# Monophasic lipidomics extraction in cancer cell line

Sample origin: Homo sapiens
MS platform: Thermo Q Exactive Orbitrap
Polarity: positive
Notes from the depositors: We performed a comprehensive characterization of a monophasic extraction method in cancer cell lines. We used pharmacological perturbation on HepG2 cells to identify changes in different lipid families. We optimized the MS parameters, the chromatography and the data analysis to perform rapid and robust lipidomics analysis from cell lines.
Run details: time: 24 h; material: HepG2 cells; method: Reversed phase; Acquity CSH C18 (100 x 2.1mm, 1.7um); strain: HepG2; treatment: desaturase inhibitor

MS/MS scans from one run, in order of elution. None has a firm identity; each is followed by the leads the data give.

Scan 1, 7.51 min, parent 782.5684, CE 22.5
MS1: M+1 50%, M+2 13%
782.569 5 <C44H81NO8P+ precursor>
184.073 100 <C5H15NO4P+>
Call: Probably PC 36:4, C44H80NO8P, as [M+H]+.

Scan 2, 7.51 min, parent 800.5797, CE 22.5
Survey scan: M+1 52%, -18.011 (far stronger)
800.584 6 <C44H83NO9P+ precursor>
779.719 2
615.523 8
328.292 2
184.073 100 <C5H15NO4P+>
Call: Probably PC 36:3;O, C44H82NO9P, as [M+H]+.

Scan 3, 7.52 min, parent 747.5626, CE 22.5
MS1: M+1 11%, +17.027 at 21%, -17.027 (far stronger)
747.560 10 <C40H80N2O8P+ precursor>
563.498 2
187.081 3
186.078 24
185.077 36
184.073 100 <C5H15NO4P+>
Call: Ion formula probably C40H80N2O8P+. Another ion of the same compound would help confirm this.

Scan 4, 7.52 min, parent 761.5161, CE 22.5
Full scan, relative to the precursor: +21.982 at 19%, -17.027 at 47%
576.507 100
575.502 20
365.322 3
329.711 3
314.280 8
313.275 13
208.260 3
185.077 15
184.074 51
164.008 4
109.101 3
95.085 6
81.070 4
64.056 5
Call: Ion formula probably C40H75NO10P+. What was isolated is the M+1 isotope of that ion.

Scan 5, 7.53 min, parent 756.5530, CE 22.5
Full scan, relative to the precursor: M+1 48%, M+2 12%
756.553 5 <C42H79NO8P+ precursor>
184.073 100 <C5H15NO4P+>
Call: C42H79NO8P+; most likely C42H78NO8P as [M+H]+. No structure assigned. Likely class: Glycerophospholipids.

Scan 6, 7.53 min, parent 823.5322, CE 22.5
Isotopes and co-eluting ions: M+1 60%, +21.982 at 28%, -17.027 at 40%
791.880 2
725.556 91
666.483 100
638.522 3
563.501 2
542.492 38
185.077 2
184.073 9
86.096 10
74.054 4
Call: A weak lead: PS 39:6, C45H76NO10P, [M+H]+. What was isolated is the M+1 isotope of that ion.

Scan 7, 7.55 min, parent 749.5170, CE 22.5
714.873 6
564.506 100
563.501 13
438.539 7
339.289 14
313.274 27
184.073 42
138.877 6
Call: Probably PS 33:1, C39H74NO10P, as [M+H]+. What was isolated is the M+1 isotope of that ion.

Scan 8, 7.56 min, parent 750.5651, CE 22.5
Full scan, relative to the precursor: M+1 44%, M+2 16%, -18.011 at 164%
750.565 7 <C40H81NO9P+ precursor>
184.073 100 <C5H15NO4P+>
Call: Composition C40H81NO9P+; not identified further. Likely class: Glycerophospholipids.

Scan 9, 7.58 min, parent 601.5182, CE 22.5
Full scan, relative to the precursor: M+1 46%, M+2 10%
601.519 83 <C39H69O4+ precursor>
313.274 100 <C19H37O3+>
239.237 10 <C16H31O+>
205.195 11 <C15H25+>
123.117 10 <C9H15+>
121.101 11 <C9H13+>
109.101 14 <C8H13+>
95.086 22 <C7H11+>
93.070 17 <C7H9+>
85.101 11 <C6H13+>
83.085 14 <C6H11+>
81.070 15 <C6H9+>
71.086 16 <C5H11+>
57.070 16 <C4H9+>
Call: Ion formula probably C39H69O4+.

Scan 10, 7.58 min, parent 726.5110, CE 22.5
667.487 100
667.371 2
666.482 29 <C38H69NO6P+ loss of C2H4O2>
585.488 72 <C38H65O4+ loss of C2H8NO4P>
543.494 76
542.491 25 <C36H64NO2+ loss of C4H9O6P>
299.258 26 <C18H35O3+>
203.180 2
146.982 13
86.096 22 <C5H12N+>
65.054 2
Call: Composition C40H73NO8P+; not identified further. Likely class: Glycerophospholipids. The spectrum may be mixed.

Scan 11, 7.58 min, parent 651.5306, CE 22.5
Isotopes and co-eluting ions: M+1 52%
651.534 100 <C43H71O4+ precursor>
133.101 8 <C10H13+>
131.086 10 <C10H11+>
123.117 8 <C9H15+>
109.101 12 <C8H13+>
95.086 18 <C7H11+>
93.070 10 <C7H9+>
91.054 12 <C7H7+>
85.101 11 <C6H13+>
81.070 17 <C6H9+>
79.054 12 <C6H7+>
71.086 18 <C5H11+>
67.054 13 <C5H7+>
57.070 12 <C4H9+>
Call: Ion formula probably C43H71O4+.

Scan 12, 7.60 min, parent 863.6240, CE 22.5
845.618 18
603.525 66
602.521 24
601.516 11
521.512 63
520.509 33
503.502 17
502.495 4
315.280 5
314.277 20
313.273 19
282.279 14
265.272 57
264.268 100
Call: A weak lead: Hex2Cer 34:1;O2, C46H87NO13, [M+H]+. What was isolated is the M+1 isotope of that ion. The spectrum may be mixed.

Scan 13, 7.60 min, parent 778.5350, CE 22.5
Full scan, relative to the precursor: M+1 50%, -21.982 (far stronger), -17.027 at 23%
778.534 65 <C42H78NNaO8P+ precursor>
719.461 51 <C39H69NaO8P+ loss of C3H9N>
637.505 4
595.470 100
573.491 7
566.545 3
463.224 3
313.917 3
313.275 4 <C19H37O3+>
184.073 36
146.982 36 <C2H5NaO4P+>
86.096 21 <C5H12N+>
Call: Ion formula probably C42H78NNaO8P+. Likely class: Glycerophospholipids.

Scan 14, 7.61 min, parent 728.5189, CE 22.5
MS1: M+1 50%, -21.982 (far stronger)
728.520 72 <C38H76NNaO8P+ precursor>
669.446 71 <C35H67NaO8P+ loss of C3H9N>
587.496 7
545.453 71 <C33H62NaO4+ loss of C5H14NO4P>
523.471 33
146.982 100 <C2H5NaO4P+>
86.096 33 <C5H12N+>
80.947 2
Call: C38H76NNaO8P+; most likely C38H76NO8P as [M+Na]+. No structure assigned. Likely class: Glycerophospholipids.

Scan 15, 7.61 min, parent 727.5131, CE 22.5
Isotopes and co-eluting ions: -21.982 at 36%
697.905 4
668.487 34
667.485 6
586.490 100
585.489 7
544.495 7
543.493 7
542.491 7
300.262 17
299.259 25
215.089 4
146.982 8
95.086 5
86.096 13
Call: Ion formula probably C40H73NO8P+.

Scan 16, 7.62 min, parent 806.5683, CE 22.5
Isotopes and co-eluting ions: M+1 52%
806.569 5 <C46H81NO8P+ precursor>
184.073 100 <C5H15NO4P+>
Call: C46H81NO8P+; most likely C46H80NO8P as [M+H]+. No structure assigned. Likely class: Glycerophospholipids.

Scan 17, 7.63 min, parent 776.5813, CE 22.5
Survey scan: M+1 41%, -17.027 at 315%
776.583 9 <C42H83NO9P+ precursor>
635.506 5
340.293 7
339.290 8 <C21H39O3+>
184.073 100 <C5H15NO4P+>
Call: Ion formula probably C42H83NO9P+. Another ion of the same compound would help confirm this.

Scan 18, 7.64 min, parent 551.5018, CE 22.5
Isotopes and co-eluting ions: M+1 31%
551.504 100 <C35H67O4+ precursor>
301.078 5
239.235 9
192.819 4
135.044 5 <C8H7O2+>
109.101 6 <C8H13+>
95.086 5 <C7H11+>
85.101 4 <C6H13+>
71.085 8 <C5H11+>
57.070 8 <C4H9+>
Call: Composition C35H67O4+; not identified further. Likely class: Glycerolipids.

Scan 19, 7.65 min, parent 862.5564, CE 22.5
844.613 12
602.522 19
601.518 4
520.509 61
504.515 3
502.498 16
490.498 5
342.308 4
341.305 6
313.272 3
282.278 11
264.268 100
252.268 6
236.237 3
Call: Composition C45H82O13P+; not identified further. What was isolated is the M+1 isotope of that ion. The spectrum may be mixed.

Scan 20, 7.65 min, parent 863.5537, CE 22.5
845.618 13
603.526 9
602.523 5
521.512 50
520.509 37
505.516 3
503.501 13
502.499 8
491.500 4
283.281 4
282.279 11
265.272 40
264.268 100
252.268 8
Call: Ion formula probably C45H82O13P+. What was isolated is the M+2 isotope of that ion. The spectrum may be mixed.

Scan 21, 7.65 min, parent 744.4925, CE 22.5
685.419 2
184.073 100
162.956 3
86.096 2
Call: A weak lead: PC 30:0, C38H76NO8P, [M+K]+. Another ion of the same compound would help confirm this. The spectrum may be mixed.

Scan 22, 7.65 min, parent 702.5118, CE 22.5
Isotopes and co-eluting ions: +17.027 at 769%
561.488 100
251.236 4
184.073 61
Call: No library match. Formula: undetermined.

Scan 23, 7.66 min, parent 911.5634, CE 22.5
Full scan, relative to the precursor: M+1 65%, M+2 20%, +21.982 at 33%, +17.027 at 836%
651.534 100
341.305 12 <C21H41O3+>
293.227 3
283.019 7
131.086 3
109.102 2
97.102 2
95.086 6 <C7H11+>
93.070 5 <C7H9+>
91.055 2
85.102 4
81.070 5 <C6H9+>
79.055 4
71.086 4
Call: Probably PI 40:6, C49H83O13P, as [M+H]+.

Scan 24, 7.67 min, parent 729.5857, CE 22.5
670.450 23
669.446 2
546.458 22
545.451 4
524.475 11
523.470 2
184.073 100 <C5H15NO4P+>
147.985 2
146.982 35
86.096 11 <C5H12N+>
Call: Ion formula probably C41H82N2O6P+. A better scan would help confirm this. The spectrum may be mixed.

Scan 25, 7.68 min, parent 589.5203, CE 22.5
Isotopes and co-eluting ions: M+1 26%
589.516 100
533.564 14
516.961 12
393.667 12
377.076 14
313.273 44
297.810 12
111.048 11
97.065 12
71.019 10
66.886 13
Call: Ion formula probably C38H69O4+.

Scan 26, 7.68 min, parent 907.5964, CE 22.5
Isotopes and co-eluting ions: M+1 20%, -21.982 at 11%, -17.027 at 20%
835.984 4
630.545 100 <C40H72NO4+>
629.542 78
628.538 65
627.535 16 <C41H71O4+>
467.294 4
342.297 6
341.296 24
340.292 38
339.289 26 <C21H39O3+>
250.062 3
184.074 4
86.096 4
71.073 4
Call: Ion formula probably C46H88N2O13P+. Another ion of the same compound would help confirm this.

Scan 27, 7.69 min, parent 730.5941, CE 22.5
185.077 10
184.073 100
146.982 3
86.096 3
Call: [M+H]+ of SM 36:2;O2, C41H81N2O6P. What was isolated is the M+1 isotope of that ion. The spectrum may be mixed.

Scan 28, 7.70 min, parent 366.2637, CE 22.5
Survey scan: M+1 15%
88.112 100 <C5H14N+>
Call: Ion formula probably C21H36NO4+.
Ranked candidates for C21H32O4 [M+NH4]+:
- CC(=O)C1(O)CCC2C3CCC4CC(O)CCC4(C)C3C(=O)CC21C, p=0.11
- something else, p=0.89

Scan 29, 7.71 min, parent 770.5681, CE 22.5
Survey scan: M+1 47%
770.571 5 <C43H81NO8P+ precursor>
184.073 100 <C5H15NO4P+>
Call: Ion formula probably C43H81NO8P+.
